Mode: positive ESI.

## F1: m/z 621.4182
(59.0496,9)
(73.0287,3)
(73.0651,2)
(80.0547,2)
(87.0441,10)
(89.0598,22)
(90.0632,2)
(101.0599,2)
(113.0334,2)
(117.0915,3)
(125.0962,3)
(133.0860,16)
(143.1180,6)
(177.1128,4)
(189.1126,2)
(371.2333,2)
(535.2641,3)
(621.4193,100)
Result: Likely formula C30H62O11 ([M+Na]+, ion C30H62NaO11+). This ion alone may not settle the call. It comes off at 222 s.
Peaks: m/z 59.0496 C3H7O+; m/z 73.0287 C3H5O2+; m/z 73.0651 C4H9O+; m/z 87.0441 C4H7O2+; m/z 89.0598 C4H9O2+; m/z 101.0599 C5H9O2+; m/z 117.0915 C6H13O2+; m/z 125.0962 C8H13O+; m/z 133.0860 C6H13O3+; m/z 177.1128 C8H17O4+; m/z 189.1126 C9H17O4+; m/z 621.4193 precursor

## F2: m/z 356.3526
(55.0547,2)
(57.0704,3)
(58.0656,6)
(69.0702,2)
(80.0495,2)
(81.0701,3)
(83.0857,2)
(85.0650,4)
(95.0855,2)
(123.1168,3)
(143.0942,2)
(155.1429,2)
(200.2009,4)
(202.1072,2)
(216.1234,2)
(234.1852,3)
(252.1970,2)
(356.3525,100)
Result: Likely formula C22H45NO2 ([M+H]+, ion C22H46NO2+). It comes off at 189 s.
Peaks: m/z 55.0547 C4H7+; m/z 57.0704 C4H9+; m/z 58.0656 C3H8N+; m/z 69.0702 C5H9+; m/z 80.0495 C5H6N+; m/z 81.0701 C6H9+; m/z 83.0857 C6H11+; m/z 85.0650 C5H9O+; m/z 95.0855 C7H11+; m/z 123.1168 C9H15+; m/z 155.1429 C10H19O+; m/z 200.2009 C12H26NO+; m/z 356.3525 precursor

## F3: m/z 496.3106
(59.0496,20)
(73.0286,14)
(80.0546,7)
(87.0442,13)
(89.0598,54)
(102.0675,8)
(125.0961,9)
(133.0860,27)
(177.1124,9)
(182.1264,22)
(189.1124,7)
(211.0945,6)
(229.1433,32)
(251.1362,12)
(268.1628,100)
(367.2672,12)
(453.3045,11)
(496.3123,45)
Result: Mass differences fit HNCO to 453.3045, C5H7NO3 to 367.2672. Fragments with one fitting formula: 133.0860 C6H13O3+, 125.0961 C8H13O+, 89.0598 C4H9O2+, 87.0442 C4H7O2+, 73.0286 C3H5O2+, 59.0496 C3H7O+. Possible markers: 133.0860 (polyethylene glycol unit), 89.0598 (polyethylene glycol unit). Formula: undetermined. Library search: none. It comes off at 215 s.

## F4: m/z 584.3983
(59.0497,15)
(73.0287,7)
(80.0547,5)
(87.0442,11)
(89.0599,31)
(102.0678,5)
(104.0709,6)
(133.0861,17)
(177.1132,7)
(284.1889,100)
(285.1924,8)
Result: Fragments with one fitting formula: 133.0861 C6H13O3+, 104.0709 C4H10NO2+, 89.0599 C4H9O2+, 87.0442 C4H7O2+, 73.0287 C3H5O2+, 59.0497 C3H7O+. Possible markers: 133.0861 (polyethylene glycol unit), 89.0599 (polyethylene glycol unit). Formula: undetermined. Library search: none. It comes off at 234 s.

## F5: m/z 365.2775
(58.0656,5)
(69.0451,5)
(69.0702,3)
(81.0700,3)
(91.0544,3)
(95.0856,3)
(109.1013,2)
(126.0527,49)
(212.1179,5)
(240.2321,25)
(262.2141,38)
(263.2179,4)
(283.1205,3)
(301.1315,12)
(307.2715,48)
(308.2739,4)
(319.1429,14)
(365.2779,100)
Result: [M+Na]+ of C19H38N2O3; probably Lauramidopropyl betaine, CCCCCCCCCCCC(=O)NCCC[N+](C)(C)CC(=O)[O-] or a near isomer. Class: Carboxylic acids and derivatives. It comes off at 205 s.
Candidates for C19H38N2O3 [M+Na]+, with the chance of each: Lauramidopropyl betaine, CCCCCCCCCCCC(=O)NCCC[N+](C)(C)CC(=O)[O-] 89%; none of these 11%
Peaks: m/z 58.0656 C3H8N+; m/z 69.0451 C3H5N2+; m/z 69.0702 C5H9+; m/z 81.0700 C6H9+; m/z 91.0544 C7H7+; m/z 95.0856 C7H11+; m/z 109.1013 C8H13+; m/z 126.0527 C4H9NNaO2+; m/z 240.2321 C15H30NO+; m/z 262.2141 C15H29NNaO+; m/z 307.2715 C17H36N2NaO+ loss of C2H2O2; m/z 365.2779 precursor

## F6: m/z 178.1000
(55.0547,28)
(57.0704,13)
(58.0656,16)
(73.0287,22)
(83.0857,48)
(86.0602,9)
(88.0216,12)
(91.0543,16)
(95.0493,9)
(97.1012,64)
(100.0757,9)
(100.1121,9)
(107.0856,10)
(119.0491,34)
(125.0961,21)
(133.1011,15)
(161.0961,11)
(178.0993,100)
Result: Likely formula C8H16ClNO ([M+H]+, ion C8H17ClNO+). It comes off at 167 s.
Candidates for C8H16ClNO [M+H]+, with the chance of each: 8-chlorooctanamide, NC(=O)CCCCCCCCl 34%; 3-chlorooctanamide, CCCCCC(Cl)CC(N)=O 6%; none of these 60%
Peaks: m/z 55.0547 C4H7+; m/z 57.0704 C4H9+; m/z 58.0656 C3H8N+; m/z 83.0857 C6H11+ loss of C2H6ClNO; m/z 86.0602 C4H8NO+ loss of C4H9Cl; m/z 97.1012 C7H13+ loss of CH4ClNO; m/z 100.0757 C5H10NO+ loss of C3H7Cl; m/z 100.1121 C6H14N+ loss of C2H3ClO; m/z 178.0993 precursor

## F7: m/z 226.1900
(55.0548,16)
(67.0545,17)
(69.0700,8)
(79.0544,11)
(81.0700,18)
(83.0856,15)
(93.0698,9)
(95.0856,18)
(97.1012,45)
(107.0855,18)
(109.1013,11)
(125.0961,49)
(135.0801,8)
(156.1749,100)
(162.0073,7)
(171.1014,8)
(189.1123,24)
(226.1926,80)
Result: Fragments with one fitting formula: 156.1749 C10H22N+, 125.0961 C8H13O+, 109.1013 C8H13+, 107.0855 C8H11+, 97.1012 C7H13+, 95.0856 C7H11+, 93.0698 C7H9+, 83.0856 C6H11+, 81.0700 C6H9+, 79.0544 C6H7+, 69.0700 C5H9+, 67.0545 C5H7+, 55.0548 C4H7+. Formula: undetermined. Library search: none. It comes off at 189 s.

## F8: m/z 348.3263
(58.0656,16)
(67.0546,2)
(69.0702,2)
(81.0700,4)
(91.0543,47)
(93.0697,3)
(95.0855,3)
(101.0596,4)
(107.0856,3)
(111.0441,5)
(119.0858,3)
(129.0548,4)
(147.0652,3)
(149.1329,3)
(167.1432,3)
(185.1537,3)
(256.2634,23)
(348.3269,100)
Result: Likely formula C23H42NO ([M]+, ion C23H42NO+). Class: Benzene and substituted derivatives. It comes off at 215 s.
Candidates for C23H42NO [M]+, with the chance of each: CCCCCCCCCCCCC(O)C[N+](C)(C)Cc1ccccc1 (in silico) 8%; CC(O)CCCCCCCCCCCC[N+](C)(C)Cc1ccccc1 (in silico) 3%; none of these 89%
Peaks: m/z 58.0656 C3H8N+; m/z 67.0546 C5H7+; m/z 69.0702 C5H9+; m/z 81.0700 C6H9+; m/z 91.0543 C7H7+; m/z 93.0697 C7H9+; m/z 95.0855 C7H11+; m/z 107.0856 C8H11+; m/z 119.0858 C9H11+; m/z 149.1329 C11H17+; m/z 167.1432 C11H19O+; m/z 256.2634 C16H34NO+ loss of C7H8; m/z 348.3269 precursor

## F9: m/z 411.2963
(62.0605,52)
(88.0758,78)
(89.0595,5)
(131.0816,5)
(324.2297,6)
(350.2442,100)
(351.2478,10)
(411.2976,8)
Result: Fragments with one fitting formula: 88.0758 C4H10NO+, 62.0605 C2H8NO+. Ranked ion formulas (unconfirmed): C21H39N4O4+ (score 0.32, explains 89%). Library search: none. It comes off at 157 s.

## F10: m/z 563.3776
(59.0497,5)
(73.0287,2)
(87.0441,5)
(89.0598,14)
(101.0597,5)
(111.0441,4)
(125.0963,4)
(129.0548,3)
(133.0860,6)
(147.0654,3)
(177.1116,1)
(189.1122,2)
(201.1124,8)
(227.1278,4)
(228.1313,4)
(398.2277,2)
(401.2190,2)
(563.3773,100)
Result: [M+Na]+ of C27H56O10, probably PPG (9), CC(O)COC(C)COC(C)COC(C)COC(C)COC(C)COC(C)COC(C)COC(C)CO. This ion alone may not settle the call. It comes off at 208 s.
Peaks: m/z 59.0497 C3H7O+; m/z 73.0287 C3H5O2+; m/z 87.0441 C4H7O2+; m/z 89.0598 C4H9O2+ (*COC(C)CO); m/z 101.0597 C5H9O2+; m/z 111.0441 C6H7O2+; m/z 125.0963 C8H13O+; m/z 129.0548 C6H9O3+; m/z 133.0860 C6H13O3+; m/z 147.0654 C6H11O4+; m/z 177.1116 C8H17O4+; m/z 189.1122 C9H17O4+; m/z 201.1124 C10H17O4+; m/z 227.1278 C12H19O4+; m/z 563.3773 precursor

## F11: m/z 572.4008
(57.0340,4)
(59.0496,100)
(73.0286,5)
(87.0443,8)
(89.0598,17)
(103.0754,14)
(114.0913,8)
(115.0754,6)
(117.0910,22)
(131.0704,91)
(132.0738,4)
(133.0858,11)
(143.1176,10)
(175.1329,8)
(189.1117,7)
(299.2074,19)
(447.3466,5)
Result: Likely formula C27H54O11 ([M+NH4]+, ion C27H58NO11+). This scan alone may not settle the call. It comes off at 209 s.
Candidates for C27H54O11 [M+NH4]+, with the chance of each: CC(O)COC(C)COC(C)COC(C)COC(C)COC(C)COC(C)COC(C)COC(C)C(=O)O (in silico) 9%; CC(O)COC(C)COC(C)COC(C)C(=O)OC(C)COC(C)COC(C)COC(C)COC(C)CO 7%; CC(O)COC(C)COC(C)COC(C)COC(C)COC(C)COC(C)COC(C)COCCC(=O)O 7%; none of these 77%
Peaks: m/z 57.0340 C3H5O+; m/z 59.0496 C3H7O+; m/z 73.0286 C3H5O2+; m/z 87.0443 C4H7O2+; m/z 89.0598 C4H9O2+; m/z 103.0754 C5H11O2+; m/z 115.0754 C6H11O2+; m/z 117.0910 C6H13O2+; m/z 131.0704 C6H11O3+; m/z 133.0858 C6H13O3+; m/z 175.1329 C9H19O3+; m/z 189.1117 C9H17O4+

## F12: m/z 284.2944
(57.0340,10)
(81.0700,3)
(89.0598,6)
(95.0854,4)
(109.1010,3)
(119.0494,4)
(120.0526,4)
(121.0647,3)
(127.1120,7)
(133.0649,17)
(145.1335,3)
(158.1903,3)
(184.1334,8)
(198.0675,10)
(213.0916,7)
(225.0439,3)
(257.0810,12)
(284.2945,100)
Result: Tentative composition C18H38NO+. It comes off at 200 s.

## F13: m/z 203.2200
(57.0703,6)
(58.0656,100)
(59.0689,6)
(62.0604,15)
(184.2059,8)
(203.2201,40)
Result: Formula: undetermined. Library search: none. It comes off at 196 s.

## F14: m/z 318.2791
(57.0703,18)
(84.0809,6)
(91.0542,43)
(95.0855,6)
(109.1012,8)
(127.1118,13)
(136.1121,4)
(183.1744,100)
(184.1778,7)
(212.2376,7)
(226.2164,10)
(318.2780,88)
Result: Likely formula C21H36NO ([M]+, ion C21H36NO+). It comes off at 214 s.
Candidates for C21H36NO [M]+, with the chance of each: CCCCCCCC(=O)CCCC[N+](C)(C)Cc1ccccc1 (in silico) 19%; none of these 81%
Peaks: m/z 57.0703 C4H9+; m/z 84.0809 C5H10N+; m/z 91.0542 C7H7+; m/z 95.0855 C7H11+; m/z 109.1012 C8H13+; m/z 127.1118 C8H15O+; m/z 136.1121 C9H14N+; m/z 183.1744 C12H23O+; m/z 212.2376 C14H30N+; m/z 226.2164 C14H28NO+ loss of C7H8; m/z 318.2780 precursor

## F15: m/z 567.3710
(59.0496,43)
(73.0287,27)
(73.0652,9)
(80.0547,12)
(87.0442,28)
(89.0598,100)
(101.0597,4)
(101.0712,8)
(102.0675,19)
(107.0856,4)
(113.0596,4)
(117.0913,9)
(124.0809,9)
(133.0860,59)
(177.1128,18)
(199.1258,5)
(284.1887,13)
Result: Fragments with one fitting formula: 133.0860 C6H13O3+, 117.0913 C6H13O2+, 101.0712 C4H9N2O+, 89.0598 C4H9O2+, 87.0442 C4H7O2+, 73.0652 C4H9O+, 73.0287 C3H5O2+, 59.0496 C3H7O+. Possible markers: 133.0860 (polyethylene glycol unit), 89.0598 (polyethylene glycol unit). Formula: undetermined. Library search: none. It comes off at 234 s.

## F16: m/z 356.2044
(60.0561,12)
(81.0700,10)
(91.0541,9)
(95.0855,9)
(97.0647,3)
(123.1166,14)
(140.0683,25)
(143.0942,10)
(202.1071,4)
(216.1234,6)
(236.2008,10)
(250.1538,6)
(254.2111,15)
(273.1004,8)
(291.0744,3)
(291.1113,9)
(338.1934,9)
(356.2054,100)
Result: Likely formula C16H31NO6 ([M+Na]+, ion C16H31NNaO6+). Class: Organooxygen compounds. This ion alone may not settle the call. It comes off at 174 s.
Peaks: m/z 81.0700 C6H9+; m/z 91.0541 C7H7+; m/z 95.0855 C7H11+; m/z 97.0647 C6H9O+; m/z 123.1166 C9H15+; m/z 140.0683 C5H11NNaO2+; m/z 202.1071 C9H16NO4+; m/z 216.1234 C10H18NO4+; m/z 236.2008 C15H26NO+; m/z 254.2111 C15H28NO2+; m/z 338.1934 C16H29NNaO5+ loss of H2O; m/z 356.2054 precursor

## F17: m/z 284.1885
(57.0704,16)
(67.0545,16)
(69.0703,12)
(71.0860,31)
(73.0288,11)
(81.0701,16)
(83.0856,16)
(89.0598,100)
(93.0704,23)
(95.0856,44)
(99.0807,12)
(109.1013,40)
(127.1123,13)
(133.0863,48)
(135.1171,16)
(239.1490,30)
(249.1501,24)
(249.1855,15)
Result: Fragments with one fitting formula: 135.1171 C10H15+, 109.1013 C8H13+, 95.0856 C7H11+, 93.0704 C7H9+, 83.0856 C6H11+, 81.0701 C6H9+, 73.0288 C3H5O2+, 71.0860 C5H11+, 69.0703 C5H9+, 67.0545 C5H7+, 57.0704 C4H9+. Formula: undetermined. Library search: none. It comes off at 234 s.

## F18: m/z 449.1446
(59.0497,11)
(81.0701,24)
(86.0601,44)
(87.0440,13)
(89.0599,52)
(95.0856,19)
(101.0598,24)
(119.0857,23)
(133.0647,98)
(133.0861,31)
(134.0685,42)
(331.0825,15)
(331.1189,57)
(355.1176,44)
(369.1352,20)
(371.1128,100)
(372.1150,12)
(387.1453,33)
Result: Fragments with one fitting formula: 133.0861 C6H13O3+, 119.0857 C9H11+, 101.0598 C5H9O2+, 95.0856 C7H11+, 89.0599 C4H9O2+, 87.0440 C4H7O2+, 86.0601 C4H8NO+, 81.0701 C6H9+, 59.0497 C3H7O+. Possible markers: 133.0861 (polyethylene glycol unit), 89.0599 (polyethylene glycol unit). Ranked ion formulas (unconfirmed): C23H21N4O6+ (score 0.12, explains 94%). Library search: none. It comes off at 198 s.

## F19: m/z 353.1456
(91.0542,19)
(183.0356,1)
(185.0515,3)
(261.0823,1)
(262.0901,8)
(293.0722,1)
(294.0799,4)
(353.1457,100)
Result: C25H22P, seen as [M]+; assigned to Benzyltriphenylphosphonium, c1ccc(C[P+](c2ccccc2)(c2ccccc2)c2ccccc2)cc1. It comes off at 199 s.

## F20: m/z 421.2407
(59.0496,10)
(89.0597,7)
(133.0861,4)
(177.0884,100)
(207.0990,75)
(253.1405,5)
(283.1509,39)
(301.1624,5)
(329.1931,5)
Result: [M+H]+ of C16H32N6O7, probably COCOCN(COC)c1nc(N(COC)COC)nc(N(COC)COC)n1. It comes off at 183 s.
Candidates for C16H32N6O7 [M+H]+, with the chance of each: COCOCN(COC)c1nc(N(COC)COC)nc(N(COC)COC)n1 75%; none of these 25%
Peaks: m/z 59.0496 C3H7O+; m/z 89.0597 C4H9O2+; m/z 133.0861 C6H13O3+; m/z 177.0884 C7H9N6+; m/z 207.0990 C8H11N6O+; m/z 253.1405 C9H21N2O6+; m/z 283.1509 C10H23N2O7+; m/z 301.1624 C11H21N6O4+; m/z 329.1931 C13H25N6O4+ loss of C3H8O3

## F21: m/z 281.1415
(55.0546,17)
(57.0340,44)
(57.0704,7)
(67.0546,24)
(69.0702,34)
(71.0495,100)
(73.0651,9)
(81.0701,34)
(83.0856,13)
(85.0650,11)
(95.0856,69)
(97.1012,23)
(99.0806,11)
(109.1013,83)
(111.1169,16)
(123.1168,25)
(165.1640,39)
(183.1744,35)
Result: Ranked ion formulas (unconfirmed): C12H25O5S+ (score 0.89, explains 94%). Top candidate: [M+H]+ of C12H24O5S. Under C12H25O5S+: main product ions: 183.1744 C12H23O+, 123.1168 C9H15+, 111.1169 C8H15+, 109.1013 C8H13+, 99.0806 C6H11O+, 97.1012 C7H13+, 95.0856 C7H11+, 85.0650 C5H9O+, 83.0856 C6H11+, 81.0701 C6H9+, 73.0651 C4H9O+, 71.0495 C4H7O+, 69.0702 C5H9+, 67.0546 C5H7+, 57.0704 C4H9+, 57.0340 C3H5O+, 55.0546 C4H7+. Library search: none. It comes off at 173 s.

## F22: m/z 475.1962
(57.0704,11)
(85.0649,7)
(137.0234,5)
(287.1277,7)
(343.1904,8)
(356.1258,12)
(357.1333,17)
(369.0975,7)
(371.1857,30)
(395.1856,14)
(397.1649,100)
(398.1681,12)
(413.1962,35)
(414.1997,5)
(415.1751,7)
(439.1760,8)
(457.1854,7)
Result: Tentatively Lobariolcarboxylic acid (Lobarin), CCCCCc1c(Oc2cc(OC)cc3c2C(=O)OC3(O)CCCC)c(O)cc(O)c1C(=O)O (C25H30O9, [M+H]+). It comes off at 226 s.
Candidates for C25H30O9 [M+H]+, with the chance of each: Lobariolcarboxylic acid (Lobarin), CCCCCc1c(Oc2cc(OC)cc3c2C(=O)OC3(O)CCCC)c(O)cc(O)c1C(=O)O 52%; none of these 48%
Peaks: m/z 57.0704 C4H9+; m/z 85.0649 C5H9O+; m/z 137.0234 C7H5O3+; m/z 287.1277 C17H19O4+; m/z 343.1904 C21H27O4+; m/z 356.1258 C20H20O6+•; m/z 357.1333 C20H21O6+; m/z 371.1857 C22H27O5+; m/z 395.1856 C24H27O5+ loss of CH4O4; m/z 397.1649 C23H25O6+ loss of C2H6O3; m/z 413.1962 C24H29O6+ loss of CH2O3; m/z 415.1751 C23H27O7+ loss of C2H4O2; m/z 439.1760 C25H27O7+ loss of 2 H2O; m/z 457.1854 C25H29O8+ loss of H2O

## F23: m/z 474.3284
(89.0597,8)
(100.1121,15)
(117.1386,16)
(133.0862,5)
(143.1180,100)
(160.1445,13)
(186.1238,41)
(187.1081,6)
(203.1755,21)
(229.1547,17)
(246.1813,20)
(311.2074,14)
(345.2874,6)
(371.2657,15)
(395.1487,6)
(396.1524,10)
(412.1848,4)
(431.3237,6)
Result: Likely formula C22H43N5O6 ([M+H]+, ion C22H44N5O6+). It comes off at 215 s.
Candidates for C22H43N5O6 [M+H]+, with the chance of each: CC(C)OC(=O)NCCCCCCNC(=O)NC(=O)NCCCCCCNC(=O)OC(C)C (in silico) 16%; CCCOC(=O)NCCCCCCNC(=O)NC(=O)NCCCCCCNC(=O)OCCC (in silico) 3%; none of these 81%
Peaks: m/z 100.1121 C6H14N+; m/z 117.1386 C6H17N2+; m/z 143.1180 C7H15N2O+; m/z 160.1445 C7H18N3O+; m/z 186.1238 C8H16N3O2+; m/z 187.1081 C8H15N2O3+; m/z 203.1755 C10H23N2O2+; m/z 229.1547 C11H21N2O3+; m/z 246.1813 C11H24N3O3+; m/z 311.2074 C15H27N4O3+; m/z 371.2657 C18H35N4O4+; m/z 431.3237 C21H43N4O5+ loss of HNCO

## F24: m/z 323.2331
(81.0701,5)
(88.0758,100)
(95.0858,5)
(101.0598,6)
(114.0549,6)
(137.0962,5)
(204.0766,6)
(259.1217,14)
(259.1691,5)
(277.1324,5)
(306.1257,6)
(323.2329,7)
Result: Fragments with one fitting formula: 114.0549 C5H8NO2+, 101.0598 C5H9O2+, 88.0758 C4H10NO+, 81.0701 C6H9+. Ranked ion formulas (unconfirmed): C18H31N2O3+ (score 0.30, explains 68%). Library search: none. It comes off at 179 s.

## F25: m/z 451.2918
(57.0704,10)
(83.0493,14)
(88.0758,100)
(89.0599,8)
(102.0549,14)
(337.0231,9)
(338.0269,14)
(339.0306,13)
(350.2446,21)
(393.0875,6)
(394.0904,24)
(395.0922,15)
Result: Fragments with one fitting formula: 102.0549 C4H8NO2+, 89.0599 C4H9O2+, 88.0758 C4H10NO+, 83.0493 C5H7O+, 57.0704 C4H9+. Formula: undetermined. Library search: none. It comes off at 202 s.

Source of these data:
Source given for the study: environmental samples
Mass spectrometer: Q Exactive
Preparation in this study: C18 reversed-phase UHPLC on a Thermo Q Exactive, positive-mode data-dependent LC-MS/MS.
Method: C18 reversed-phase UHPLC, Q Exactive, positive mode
Data set: EMP 500 Metabolomics
Keywords: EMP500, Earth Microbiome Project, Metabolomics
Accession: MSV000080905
